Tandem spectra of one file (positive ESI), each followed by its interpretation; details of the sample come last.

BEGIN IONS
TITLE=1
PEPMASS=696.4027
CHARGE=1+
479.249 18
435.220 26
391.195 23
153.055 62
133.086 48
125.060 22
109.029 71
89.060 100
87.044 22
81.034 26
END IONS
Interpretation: By mass alone: 153.055 C8H9O3+, 133.086 C6H13O3+, 125.060 C7H9O2+, 109.029 C6H5O2+, 89.060 C4H9O2+, 87.044 C4H7O2+, 81.034 C5H5O+. Commonly read as 133.086 (polyethylene glycol unit), 89.060 (polyethylene glycol unit), though other structures fit. No confident formula. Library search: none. Observed at 2.8 min.

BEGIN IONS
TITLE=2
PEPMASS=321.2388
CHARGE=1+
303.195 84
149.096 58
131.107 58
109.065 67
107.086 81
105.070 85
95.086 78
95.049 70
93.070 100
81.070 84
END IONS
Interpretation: By mass alone: 131.107 C7H15O2+, 109.065 C7H9O+, 107.086 C8H11+, 105.070 C8H9+, 95.086 C7H11+, 95.049 C6H7O+, 93.070 C7H9+, 81.070 C6H9+. Candidate ion formulas, none certain: C15H33N2O5+ (score 0.42, explains 94%). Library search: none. Observed at 4.5 min.

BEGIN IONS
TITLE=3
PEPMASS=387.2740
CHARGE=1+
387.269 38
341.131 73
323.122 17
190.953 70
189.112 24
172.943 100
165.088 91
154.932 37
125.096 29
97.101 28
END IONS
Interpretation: By mass alone: 125.096 C8H13O+, 97.101 C7H13+. No confident formula. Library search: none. Observed at 5.3 min.

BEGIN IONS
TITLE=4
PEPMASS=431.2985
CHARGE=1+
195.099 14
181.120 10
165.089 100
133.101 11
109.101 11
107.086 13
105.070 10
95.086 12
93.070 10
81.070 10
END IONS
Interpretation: By mass alone: 133.101 C10H13+, 109.101 C8H13+, 107.086 C8H11+, 105.070 C8H9+, 95.086 C7H11+, 93.070 C7H9+, 81.070 C6H9+. Candidate ion formulas, none certain: C21H44NaO7+ (score 0.09, explains 100%). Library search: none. Observed at 5.3 min.

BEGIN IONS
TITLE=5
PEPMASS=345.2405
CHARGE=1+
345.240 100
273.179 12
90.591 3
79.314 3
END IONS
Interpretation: Best ion formula, uncertain: C20H34NaO3+. A better scan would help confirm this. Observed at 7.2 min.

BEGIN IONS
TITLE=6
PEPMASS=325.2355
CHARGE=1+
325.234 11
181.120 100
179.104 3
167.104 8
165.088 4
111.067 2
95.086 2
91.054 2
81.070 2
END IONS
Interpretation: Candidate ion formulas, none certain: C17H34NaO4+ (score 0.21, explains 93%). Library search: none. Observed at 7.3 min.

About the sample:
Species named by the depositors: Homo sapiens
Acquired on: Q Exactive
Material: surface swab
Extract: ethanol
Setting: house
Project: Homechem LCMS data
